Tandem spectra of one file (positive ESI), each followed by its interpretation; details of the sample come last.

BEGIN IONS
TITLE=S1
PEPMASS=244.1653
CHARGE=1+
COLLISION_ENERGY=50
62.8239 19
70.0650 100 C4H8N+
84.0807 40 C5H10N+
166.0026 23
END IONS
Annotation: Best ion formula, uncertain: C11H22N3O3+. Confidence 0.71. RT 12.9 min.
Possible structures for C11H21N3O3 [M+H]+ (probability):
prolyllysine, NCCCCC(NC(=O)C1CCCN1)C(=O)O (0.44)
something else (0.56)

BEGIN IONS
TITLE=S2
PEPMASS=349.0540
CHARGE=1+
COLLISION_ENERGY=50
50.1727 10
64.1786 9
81.3476 9
97.0286 14 C5H5O2+
107.4796 8
112.5156 9
137.0458 100 C5H5N4O+
146.3165 8
172.1240 9
172.6581 10
210.7450 9
END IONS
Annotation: [M+H]+ of C10H13N4O8P; best candidate, uncertain: Inosine-5'-monophosphate, O=c1nc[nH]c2c1ncn2C1OC(COP(=O)(O)O)C(O)C1O. Confidence 0.60. RT 12.9 min.
Possible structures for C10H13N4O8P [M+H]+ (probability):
Inosine-5'-monophosphate, O=c1nc[nH]c2c1ncn2C1OC(COP(=O)(O)O)C(O)C1O (0.60)
O=P(O)(O)OCC1OC(n2cnc3nc(O)ncc32)C(O)C1O (0.06)
Inosine 2'-phosphate, O=c1nc[nH]c2c1ncn2C1OC(CO)C(O)C1OP(=O)(O)O (0.06)
inosine 3'-monophosphate, O=P(O)(O)OC1C(CO)OC(n2cnc3c(O)ncnc32)C1O (0.06)
something else (0.22)

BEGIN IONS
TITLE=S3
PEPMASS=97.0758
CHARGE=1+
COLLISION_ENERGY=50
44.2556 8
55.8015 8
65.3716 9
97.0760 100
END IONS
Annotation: Composition C5H9N2+; not identified further. A better scan would help confirm this. RT 12.9 min.

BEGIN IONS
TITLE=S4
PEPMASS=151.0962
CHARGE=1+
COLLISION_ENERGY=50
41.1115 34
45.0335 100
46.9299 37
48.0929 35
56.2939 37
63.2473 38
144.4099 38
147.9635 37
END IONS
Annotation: C6H15O4+; most likely C6H14O4 as [M+H]+. No structure assigned. Some main peaks are unassigned, so the spectrum may be mixed. RT 12.9 min.

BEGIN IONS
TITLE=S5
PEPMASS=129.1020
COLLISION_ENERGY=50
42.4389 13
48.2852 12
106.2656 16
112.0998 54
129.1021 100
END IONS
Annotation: C6H13N2O+; most likely C6H12N2O as [M+H]+. No structure assigned. A better scan would help confirm this. Confidence 0.82. RT 12.9 min.
Possible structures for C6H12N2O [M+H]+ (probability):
1-oxido-4-aza-1-azoniabicyclo[2.2.2]octane, [O-][N+]12CCN(CC1)CC2 (0.21)
N-(3,4,5,6-tetrahydro-2H-azepin-7-yl)hydroxylamine, ONC1=NCCCCC1 (0.13)
CCC1=NCCCN1O (0.05)
something else (0.61)

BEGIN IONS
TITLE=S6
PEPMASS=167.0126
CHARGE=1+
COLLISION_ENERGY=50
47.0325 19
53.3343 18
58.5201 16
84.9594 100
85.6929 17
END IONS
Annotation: Reads as inorganic or metal-containing ion. A better scan would help confirm this. Confidence 0.78. RT 12.9 min.

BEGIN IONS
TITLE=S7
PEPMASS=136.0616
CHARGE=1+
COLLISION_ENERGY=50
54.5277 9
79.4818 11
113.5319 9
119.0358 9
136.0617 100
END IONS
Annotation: Composition C5H6N5+; not identified further. A better scan would help confirm this. RT 12.9 min.

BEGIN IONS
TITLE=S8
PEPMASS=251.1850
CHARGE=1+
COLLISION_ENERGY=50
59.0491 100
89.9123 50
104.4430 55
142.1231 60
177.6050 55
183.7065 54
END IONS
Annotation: Best ion formula, uncertain: C12H27O5+. Some main peaks are unassigned, so the spectrum may be mixed. RT 12.9 min.

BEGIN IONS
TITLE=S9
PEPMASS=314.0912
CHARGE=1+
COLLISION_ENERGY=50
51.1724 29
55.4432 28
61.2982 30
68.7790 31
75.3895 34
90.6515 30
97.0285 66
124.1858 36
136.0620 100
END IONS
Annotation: Best ion formula, uncertain: C11H16N5O4S+. Some main peaks are unassigned, so the spectrum may be mixed. RT 12.9 min.

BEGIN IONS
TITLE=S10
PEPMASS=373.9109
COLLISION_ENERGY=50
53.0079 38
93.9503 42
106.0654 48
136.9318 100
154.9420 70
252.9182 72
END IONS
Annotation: Reads as inorganic or metal-containing ion. Confidence 0.65. RT 12.9 min.

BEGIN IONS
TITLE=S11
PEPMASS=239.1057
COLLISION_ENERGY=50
88.0765 24 C4H10NO+
89.0598 100 C4H9O2+
98.2458 25
133.4396 24
173.6438 26
239.1072 56 C8H19N2O4S+ precursor
END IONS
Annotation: Best ion formula, uncertain: C8H19N2O4S+. Confidence 0.69. The spectrum may be mixed. RT 12.9 min.
Possible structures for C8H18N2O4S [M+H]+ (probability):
4-(2-Hydroxyethyl)-1-piperazineethanesulfonic acid, O=S(=O)(O)CCN1CCN(CCO)CC1 (0.11)
something else (0.89)

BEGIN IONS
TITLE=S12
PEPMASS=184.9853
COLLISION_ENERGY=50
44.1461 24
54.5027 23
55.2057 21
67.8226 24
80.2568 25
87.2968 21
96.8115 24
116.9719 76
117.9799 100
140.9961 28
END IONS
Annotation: Reads as inorganic or metal-containing ion. A better scan would help confirm this. Confidence 0.78. RT 12.9 min.

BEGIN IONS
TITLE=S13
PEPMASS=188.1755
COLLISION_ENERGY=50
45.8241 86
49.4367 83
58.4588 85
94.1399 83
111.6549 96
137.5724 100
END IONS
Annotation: Composition C9H22N3O+; not identified further. A better scan would help confirm this. Some main peaks are unassigned, so the spectrum may be mixed. The spectrum may be mixed. RT 12.9 min.

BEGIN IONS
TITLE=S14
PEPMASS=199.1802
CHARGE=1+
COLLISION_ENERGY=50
74.0964 100 C4H12N+
100.0760 23 C5H10NO+ loss of C6H13N
130.2997 20
END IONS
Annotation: C11H23N2O+; most likely C11H22N2O as [M+H]+. No structure assigned. Confidence 0.89. RT 12.9 min.
Possible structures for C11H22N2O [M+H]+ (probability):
3-cyclohexyl-1,1-diethylurea, CCN(CC)C(=O)NC1CCCCC1 (0.22)
something else (0.78)

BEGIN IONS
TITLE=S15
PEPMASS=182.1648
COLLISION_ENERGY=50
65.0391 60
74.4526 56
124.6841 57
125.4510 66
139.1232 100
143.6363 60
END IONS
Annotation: Composition C10H20N3+; not identified further. A better scan would help confirm this. Some main peaks are unassigned, so the spectrum may be mixed. RT 12.9 min.

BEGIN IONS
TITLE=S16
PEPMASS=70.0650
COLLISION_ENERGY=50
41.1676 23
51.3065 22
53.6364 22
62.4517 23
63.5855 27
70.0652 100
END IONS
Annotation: Best ion formula, uncertain: C4H8N+. A better scan would help confirm this. Some main peaks are unassigned, so the spectrum may be mixed. RT 12.9 min.

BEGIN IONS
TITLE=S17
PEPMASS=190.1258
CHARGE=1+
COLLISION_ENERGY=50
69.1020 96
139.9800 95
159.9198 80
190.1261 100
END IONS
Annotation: Best ion formula, uncertain: C9H20NOS+. Some main peaks are unassigned, so the spectrum may be mixed. RT 12.9 min.

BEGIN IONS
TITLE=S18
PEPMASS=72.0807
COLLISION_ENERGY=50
44.0494 21 C2H6N+ loss of C2H4
47.1776 9
47.3912 9
55.0543 32 C4H7+ loss of NH3
63.8493 8
72.0807 100 C4H10N+ precursor
END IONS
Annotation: C4H10N+; most likely C4H9N as [M+H]+. No structure assigned. Confidence 0.88. RT 12.9 min.
Possible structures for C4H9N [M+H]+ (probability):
Pyrrolidine, C1CCNC1 (0.18)
butan-1-imine, CCCC=N (0.03)
something else (0.79)

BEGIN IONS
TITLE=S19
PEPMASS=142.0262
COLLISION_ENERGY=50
44.0494 100 C2H6N+ loss of H3PO4
END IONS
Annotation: [M+H]+ of C2H8NO4P; best candidate, uncertain: Ethanolamine phosphate, NCCOP(=O)(O)O. Confidence 0.60. RT 12.9 min.
Possible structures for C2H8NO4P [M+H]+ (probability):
Ethanolamine phosphate, NCCOP(=O)(O)O (0.60)
something else (0.40)

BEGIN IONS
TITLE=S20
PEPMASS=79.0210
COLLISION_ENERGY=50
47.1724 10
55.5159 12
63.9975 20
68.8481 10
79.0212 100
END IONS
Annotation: Composition C2H7OS+; not identified further. A better scan would help confirm this. RT 12.9 min.

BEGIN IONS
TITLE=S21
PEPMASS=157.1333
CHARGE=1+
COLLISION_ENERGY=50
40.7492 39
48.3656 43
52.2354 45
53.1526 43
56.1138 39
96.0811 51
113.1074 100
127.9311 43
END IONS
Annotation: C8H17N2O+; most likely C8H16N2O as [M+H]+. No structure assigned. Some main peaks are unassigned, so the spectrum may be mixed. RT 12.9 min.

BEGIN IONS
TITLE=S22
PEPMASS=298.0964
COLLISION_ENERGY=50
60.6739 8
61.0107 15 C2H5S+
79.9070 8
89.2228 9
136.0616 100 C5H6N5+
END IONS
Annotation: Tentatively 5'-methylthioadenosine, CSCC1OC(n2cnc3c(N)ncnc32)C(O)C1O or a related isomer (C11H15N5O3S, [M+H]+). Confidence 0.53. RT 12.9 min.
Possible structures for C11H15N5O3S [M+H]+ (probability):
5'-methylthioadenosine, CSCC1OC(n2cnc3c(N)ncnc32)C(O)C1O (0.34)
something else (0.66)

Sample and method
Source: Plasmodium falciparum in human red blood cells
Instrument: Thermo Orbitrap Exploris 240
Strain: PfD7-GFP
Time: 12 h
Material: red blood cells
Health: infected
Dose: 41 µM
This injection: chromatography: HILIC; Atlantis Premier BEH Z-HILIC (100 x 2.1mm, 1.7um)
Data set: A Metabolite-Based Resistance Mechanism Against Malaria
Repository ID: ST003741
